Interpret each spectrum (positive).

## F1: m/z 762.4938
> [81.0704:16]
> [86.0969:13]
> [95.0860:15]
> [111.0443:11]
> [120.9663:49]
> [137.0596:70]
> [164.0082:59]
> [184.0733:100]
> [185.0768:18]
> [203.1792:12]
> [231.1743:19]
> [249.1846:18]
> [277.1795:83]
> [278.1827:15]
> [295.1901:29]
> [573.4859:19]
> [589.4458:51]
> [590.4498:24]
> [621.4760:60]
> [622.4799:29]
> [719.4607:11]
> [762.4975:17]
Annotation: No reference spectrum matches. No confident formula. Neutral losses: C2H8NO4P to 621.4760. Fragments with one fitting formula: 111.0443 C6H7O2+, 95.0860 C7H11+, 86.0969 C5H12N+, 81.0704 C6H9+. Retention time: 7.8 min.

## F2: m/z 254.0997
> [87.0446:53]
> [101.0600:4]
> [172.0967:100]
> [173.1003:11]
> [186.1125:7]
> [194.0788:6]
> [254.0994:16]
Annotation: Tentatively 2-[acetyl(2-acetyloxyethyl)amino]ethyl acetate, CC(=O)OCCN(CCOC(C)=O)C(C)=O (C10H17NO5, [M+Na]+). Likely class: Carboxylic acids and derivatives. Retention time: 7.5 min.
Peak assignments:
  254.0994 = C10H17NNaO5+ (precursor)
  194.0788 = C8H13NNaO3+ (loss of C2H4O2)
  186.1125 = C9H16NO3+ (loss of CHNaO2)
  172.0967 = C8H14NO3+ (loss of C2H3NaO2)
  87.0446 = C4H7O2+
Candidates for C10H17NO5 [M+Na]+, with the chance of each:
  2-[acetyl(2-acetyloxyethyl)amino]ethyl acetate, CC(=O)OCCN(CCOC(C)=O)C(C)=O (65%)
  other (35%)

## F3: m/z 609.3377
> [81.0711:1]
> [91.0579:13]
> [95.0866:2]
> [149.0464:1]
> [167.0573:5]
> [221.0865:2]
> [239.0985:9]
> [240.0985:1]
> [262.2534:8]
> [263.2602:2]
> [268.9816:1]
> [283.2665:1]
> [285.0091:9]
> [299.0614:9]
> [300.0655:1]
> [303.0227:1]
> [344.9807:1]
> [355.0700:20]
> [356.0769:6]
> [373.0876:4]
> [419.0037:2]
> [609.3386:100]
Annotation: Likely siloxane background ion. Retention time: 7.6 min.

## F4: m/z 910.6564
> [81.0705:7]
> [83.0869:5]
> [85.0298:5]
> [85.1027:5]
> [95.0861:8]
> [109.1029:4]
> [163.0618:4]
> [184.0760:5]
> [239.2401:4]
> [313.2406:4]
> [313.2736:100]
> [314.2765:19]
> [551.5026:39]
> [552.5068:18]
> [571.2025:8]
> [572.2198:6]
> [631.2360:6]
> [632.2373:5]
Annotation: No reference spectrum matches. No confident formula. Fragments with one fitting formula: 95.0861 C7H11+, 81.0705 C6H9+. Retention time: 7.4 min.

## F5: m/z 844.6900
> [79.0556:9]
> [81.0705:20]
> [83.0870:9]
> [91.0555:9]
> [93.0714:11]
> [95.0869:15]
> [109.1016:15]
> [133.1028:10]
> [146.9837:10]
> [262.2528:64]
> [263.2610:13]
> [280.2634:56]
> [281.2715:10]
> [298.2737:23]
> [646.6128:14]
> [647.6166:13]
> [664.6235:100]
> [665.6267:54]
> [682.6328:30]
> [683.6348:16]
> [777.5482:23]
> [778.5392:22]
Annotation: A weak lead: HexCer 42:1;O4, C48H93NO10, [M+H]+. Retention time: 7.3 min.
Peak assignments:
  683.6348 = C46H83O3+
  682.6328 = C42H84NO5+
  665.6267 = C46H81O2+
  664.6235 = C42H82NO4+
  647.6166 = C46H79O+
  646.6128 = C42H80NO3+
  298.2737 = C18H36NO2+
  280.2634 = C18H34NO+
  262.2528 = C18H32N+
  109.1016 = C8H13+
  81.0705 = C6H9+

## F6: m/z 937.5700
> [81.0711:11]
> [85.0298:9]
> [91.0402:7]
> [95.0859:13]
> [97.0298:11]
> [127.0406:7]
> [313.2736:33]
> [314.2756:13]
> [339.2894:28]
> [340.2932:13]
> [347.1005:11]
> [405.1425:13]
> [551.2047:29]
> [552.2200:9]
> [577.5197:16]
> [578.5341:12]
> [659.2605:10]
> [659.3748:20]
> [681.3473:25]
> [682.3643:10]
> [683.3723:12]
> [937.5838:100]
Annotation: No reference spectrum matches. No confident formula. Fragments with one fitting formula: 95.0859 C7H11+. Retention time: 7.6 min.

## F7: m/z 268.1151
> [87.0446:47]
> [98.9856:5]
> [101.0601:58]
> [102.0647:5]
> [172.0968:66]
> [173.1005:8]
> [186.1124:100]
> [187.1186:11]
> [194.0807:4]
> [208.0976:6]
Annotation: Likely formula C11H19NO5 ([M+Na]+, ion C11H19NNaO5+). Likely class: Carboxylic acids and derivatives. Another ion of the same compound would help confirm this. Retention time: 7.6 min.
Peak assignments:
  208.0976 = C11H14NO3+ (loss of H5NaO2)
  194.0807 = C10H12NO3+ (loss of CH7NaO2)
  186.1124 = C9H16NO3+ (loss of C2H3NaO2)
  172.0968 = C8H14NO3+ (loss of C3H5NaO2)
  101.0601 = C5H9O2+
  87.0446 = C4H7O2+

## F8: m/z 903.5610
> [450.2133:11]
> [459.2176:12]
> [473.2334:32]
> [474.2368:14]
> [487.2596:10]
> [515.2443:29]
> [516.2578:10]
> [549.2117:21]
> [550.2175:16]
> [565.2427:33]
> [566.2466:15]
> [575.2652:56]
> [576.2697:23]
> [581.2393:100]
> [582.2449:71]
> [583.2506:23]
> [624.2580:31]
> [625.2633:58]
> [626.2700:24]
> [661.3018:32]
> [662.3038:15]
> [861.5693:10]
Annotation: Best ion formula, uncertain: C55H75N4O7+. The call may need more than this one scan. Retention time: 7.4 min.
Peak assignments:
  661.3018 = C39H41N4O6+
  624.2580 = C35H36N4O7+•
  581.2393 = C33H33N4O6+
  575.2652 = C35H35N4O4+
  565.2427 = C33H33N4O5+
  549.2117 = C32H29N4O5+
  487.2596 = C30H35N2O4+
  450.2133 = C21H30N4O7+•

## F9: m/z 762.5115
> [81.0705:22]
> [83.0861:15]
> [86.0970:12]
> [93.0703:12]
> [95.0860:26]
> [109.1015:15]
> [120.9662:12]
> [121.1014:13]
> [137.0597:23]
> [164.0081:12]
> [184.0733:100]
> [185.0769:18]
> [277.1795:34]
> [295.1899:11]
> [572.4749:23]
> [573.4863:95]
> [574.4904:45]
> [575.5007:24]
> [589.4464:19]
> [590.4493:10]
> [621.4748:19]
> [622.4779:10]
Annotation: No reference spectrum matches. No confident formula. Fragments with one fitting formula: 121.1014 C9H13+, 109.1015 C8H13+, 95.0860 C7H11+, 93.0703 C7H9+, 86.0970 C5H12N+, 83.0861 C6H11+, 81.0705 C6H9+. Retention time: 7.7 min.

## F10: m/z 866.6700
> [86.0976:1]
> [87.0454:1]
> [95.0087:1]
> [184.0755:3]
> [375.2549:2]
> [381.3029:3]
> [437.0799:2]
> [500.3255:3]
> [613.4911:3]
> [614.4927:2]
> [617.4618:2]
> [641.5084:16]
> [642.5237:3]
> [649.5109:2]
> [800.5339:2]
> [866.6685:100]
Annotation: Best ion formula, uncertain: C48H93NNaO10+. This scan alone may not settle the call. Retention time: 7.5 min.

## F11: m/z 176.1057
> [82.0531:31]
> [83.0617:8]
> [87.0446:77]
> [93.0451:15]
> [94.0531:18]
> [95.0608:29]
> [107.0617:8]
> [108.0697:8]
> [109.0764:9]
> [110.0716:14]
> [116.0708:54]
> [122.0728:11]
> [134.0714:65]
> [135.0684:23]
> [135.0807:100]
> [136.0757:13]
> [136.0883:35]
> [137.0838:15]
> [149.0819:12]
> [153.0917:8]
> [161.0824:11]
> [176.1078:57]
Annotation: Best ion formula, uncertain: C11H14NO+. Retention time: 7.6 min.

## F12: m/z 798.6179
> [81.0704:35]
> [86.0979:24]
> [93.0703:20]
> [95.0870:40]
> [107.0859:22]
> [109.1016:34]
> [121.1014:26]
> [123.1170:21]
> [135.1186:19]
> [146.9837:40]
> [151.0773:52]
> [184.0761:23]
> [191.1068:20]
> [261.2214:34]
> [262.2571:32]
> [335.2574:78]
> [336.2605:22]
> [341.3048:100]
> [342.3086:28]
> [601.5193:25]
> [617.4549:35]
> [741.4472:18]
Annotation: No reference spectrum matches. No confident formula. Fragments with one fitting formula: 123.1170 C9H15+, 121.1014 C9H13+, 109.1016 C8H13+, 107.0859 C8H11+, 93.0703 C7H9+, 81.0704 C6H9+. Retention time: 7.5 min.

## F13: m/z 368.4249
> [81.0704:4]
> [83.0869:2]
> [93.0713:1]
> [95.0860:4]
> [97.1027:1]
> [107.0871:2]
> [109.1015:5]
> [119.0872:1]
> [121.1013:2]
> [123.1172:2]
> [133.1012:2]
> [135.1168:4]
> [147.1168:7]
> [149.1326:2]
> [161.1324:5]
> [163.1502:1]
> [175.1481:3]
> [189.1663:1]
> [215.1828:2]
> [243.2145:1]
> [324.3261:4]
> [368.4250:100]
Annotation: Best ion formula, uncertain: C25H54N+. The call may need more than this one scan. Retention time: 7.4 min.

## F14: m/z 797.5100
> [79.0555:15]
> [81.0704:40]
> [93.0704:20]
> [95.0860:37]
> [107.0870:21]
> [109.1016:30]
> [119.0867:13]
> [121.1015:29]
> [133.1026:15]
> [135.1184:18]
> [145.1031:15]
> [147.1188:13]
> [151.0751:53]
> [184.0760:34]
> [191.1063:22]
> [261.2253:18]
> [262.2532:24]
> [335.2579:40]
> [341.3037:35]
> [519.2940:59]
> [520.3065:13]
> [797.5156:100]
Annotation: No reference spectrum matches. No confident formula. Fragments with one fitting formula: 121.1015 C9H13+, 109.1016 C8H13+, 95.0860 C7H11+, 93.0704 C7H9+, 81.0704 C6H9+. Retention time: 7.5 min.

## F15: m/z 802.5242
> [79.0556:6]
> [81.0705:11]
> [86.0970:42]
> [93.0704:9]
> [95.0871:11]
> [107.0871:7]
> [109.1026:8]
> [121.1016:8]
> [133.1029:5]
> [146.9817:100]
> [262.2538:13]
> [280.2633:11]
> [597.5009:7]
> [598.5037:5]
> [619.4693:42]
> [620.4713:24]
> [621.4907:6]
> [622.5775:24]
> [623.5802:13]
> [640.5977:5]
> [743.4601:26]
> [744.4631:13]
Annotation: A weak lead: PC 36:6, C44H76NO8P, [M+Na]+. What was isolated is the M+2 isotope of that ion. Retention time: 7.7 min.

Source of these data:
Organism: Zea mays
Acquired on: Q-Exactive
Sample: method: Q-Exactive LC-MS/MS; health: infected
Title: 3D-Maize I
